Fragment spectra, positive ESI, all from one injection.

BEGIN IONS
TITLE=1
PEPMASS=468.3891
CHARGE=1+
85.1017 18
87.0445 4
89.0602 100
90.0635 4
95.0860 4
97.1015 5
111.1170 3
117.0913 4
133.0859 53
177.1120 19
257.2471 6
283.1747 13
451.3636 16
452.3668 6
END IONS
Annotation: Likely formula C24H50O7 ([M+NH4]+, ion C24H54NO7+). Estimated probability 0.80. RT = 5.4 min.
Possible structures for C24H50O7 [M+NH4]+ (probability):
- 0.38 Hexaethylene glycol monododecyl ether, CCCCCCCCCCCCOCCOCCOCCOCCOCCOCCO
- 0.05 CCCCCCCCCCC(C)OCCOCCOCCOCCOCCOCCO (in silico)
- 0.57 not listed

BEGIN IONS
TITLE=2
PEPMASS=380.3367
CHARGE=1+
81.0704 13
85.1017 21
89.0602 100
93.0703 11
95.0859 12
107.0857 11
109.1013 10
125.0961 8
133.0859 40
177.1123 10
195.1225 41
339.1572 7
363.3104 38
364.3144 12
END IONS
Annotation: [M+NH4]+ of C20H42O5; probably 3,6,9,12-Tetraoxatetracosan-1-ol, CCCCCCCCCCCCOCCOCCOCCOCCO or a near isomer. Class: Organooxygen compounds. Estimated probability 0.78. RT = 5.4 min.
Possible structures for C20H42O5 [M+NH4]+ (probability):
- 0.78 3,6,9,12-Tetraoxatetracosan-1-ol, CCCCCCCCCCCCOCCOCCOCCOCCO
- 0.06 2-[2-[2-[2-(3-methylundecoxy)ethoxy]ethoxy]ethoxy]ethanol, CCCCCCCCC(C)CCOCCOCCOCCOCCO
- 0.16 not listed

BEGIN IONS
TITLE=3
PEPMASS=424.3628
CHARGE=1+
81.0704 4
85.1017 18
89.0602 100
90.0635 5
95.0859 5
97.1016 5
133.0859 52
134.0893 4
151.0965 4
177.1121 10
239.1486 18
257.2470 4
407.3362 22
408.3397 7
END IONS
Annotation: [M+NH4]+ of C22H46O6; probably Laureth-5, CCCCCCCCCCCCOCCOCCOCCOCCOCCO or a near isomer. Estimated probability 0.72. RT = 5.4 min.
Possible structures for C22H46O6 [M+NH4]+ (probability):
- 0.72 Laureth-5, CCCCCCCCCCCCOCCOCCOCCOCCOCCO
- 0.28 not listed

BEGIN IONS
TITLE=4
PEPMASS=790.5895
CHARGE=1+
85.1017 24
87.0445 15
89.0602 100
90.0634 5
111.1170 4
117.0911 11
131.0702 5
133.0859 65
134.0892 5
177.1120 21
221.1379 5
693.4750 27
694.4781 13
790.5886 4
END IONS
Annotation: Tentatively CCCCCCCCCCCCCOCCOCCOCCOCCOCCOCCOCCOCCOCCOCCOCCOCCOCCO or a related isomer (C39H80O14, [M+NH4]+). Class: Organooxygen compounds. Estimated probability 0.52. RT = 5.5 min.
Possible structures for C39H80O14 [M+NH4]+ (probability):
- 0.34 CCCCCCCCCCCCCOCCOCCOCCOCCOCCOCCOCCOCCOCCOCCOCCOCCOCCO
- 0.05 CC(C)CCCCCCCCCCOCCOCCOCCOCCOCCOCCOCCOCCOCCOCCOCCOCCOCCO
- 0.61 not listed

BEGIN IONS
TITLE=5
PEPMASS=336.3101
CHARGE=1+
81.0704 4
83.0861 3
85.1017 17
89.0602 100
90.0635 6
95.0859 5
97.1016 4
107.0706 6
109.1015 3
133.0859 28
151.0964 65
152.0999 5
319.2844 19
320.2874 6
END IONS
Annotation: [M+NH4]+ of C18H38O4; probably Triethylene Glycol Monododecyl Ether, CCCCCCCCCCCCOCCOCCOCCO or a near isomer. Estimated probability 0.71. RT = 5.3 min.
Possible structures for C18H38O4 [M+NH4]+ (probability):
- 0.71 Triethylene Glycol Monododecyl Ether, CCCCCCCCCCCCOCCOCCOCCO
- 0.06 2-[2-[2-(10-methylundecoxy)ethoxy]ethoxy]ethanol, CC(C)CCCCCCCCCOCCOCCOCCO
- 0.05 2-[2-[2-(3-methylundecoxy)ethoxy]ethoxy]ethanol, CCCCCCCCC(C)CCOCCOCCOCCO
- 0.04 2-[2-[2-(9-methylundecoxy)ethoxy]ethoxy]ethanol, CCC(C)CCCCCCCCOCCOCCOCCO
- 0.03 2-[2-[2-(5-methylundecoxy)ethoxy]ethoxy]ethanol, CCCCCCC(C)CCCCOCCOCCOCCO
- 0.11 not listed

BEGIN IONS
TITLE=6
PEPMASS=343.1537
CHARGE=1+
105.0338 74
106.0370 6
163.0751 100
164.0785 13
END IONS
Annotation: [M+H]+ of C20H22O5; best candidate, uncertain: Di(propylene glycol) dibenzoate, CC(COCC(C)OC(=O)c1ccccc1)OC(=O)c1ccccc1. Estimated probability 0.61. RT = 5.4 min.
Possible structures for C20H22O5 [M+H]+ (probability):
- 0.61 Di(propylene glycol) dibenzoate, CC(COCC(C)OC(=O)c1ccccc1)OC(=O)c1ccccc1
- 0.11 2-(2-benzoyloxypropoxy)propyl benzoate, CC(COC(=O)c1ccccc1)OCC(C)OC(=O)c1ccccc1
- 0.10 3-(3-benzoyloxypropoxy)propyl benzoate, O=C(OCCCOCCCOC(=O)c1ccccc1)c1ccccc1
- 0.09 2-(1-benzoyloxypropan-2-yloxy)propyl benzoate, CC(COC(=O)c1ccccc1)OC(C)COC(=O)c1ccccc1
- 0.09 not listed

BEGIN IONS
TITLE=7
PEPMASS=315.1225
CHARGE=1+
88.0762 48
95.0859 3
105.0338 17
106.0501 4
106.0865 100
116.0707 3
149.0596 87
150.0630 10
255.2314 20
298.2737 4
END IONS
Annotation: Ion formula C18H19O5+; adduct and structure open. This scan alone may not settle the call. Some main peaks are unassigned, so the spectrum may be mixed. RT = 5.2 min

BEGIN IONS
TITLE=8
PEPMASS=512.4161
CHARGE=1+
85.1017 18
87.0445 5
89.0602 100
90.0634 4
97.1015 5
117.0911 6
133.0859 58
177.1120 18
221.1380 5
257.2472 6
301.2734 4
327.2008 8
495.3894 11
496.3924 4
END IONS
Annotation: Tentatively Dodecylheptaglycol, CCCCCCCCCCCCOCCOCCOCCOCCOCCOCCOCCO or a related isomer (C26H54O8, [M+NH4]+). Class: Organooxygen compounds. Estimated probability 0.70. RT = 5.4 min.
Possible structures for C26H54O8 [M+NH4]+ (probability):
- 0.70 Dodecylheptaglycol, CCCCCCCCCCCCOCCOCCOCCOCCOCCOCCOCCO
- 0.30 not listed

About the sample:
Listed for the study as a whole: Homo sapiens, environmental samples
Mass spectrometer: Orbitrap (Q-Exactive)
Study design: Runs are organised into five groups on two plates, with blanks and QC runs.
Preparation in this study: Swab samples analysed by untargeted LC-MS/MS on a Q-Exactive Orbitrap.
Material: swab
MassIVE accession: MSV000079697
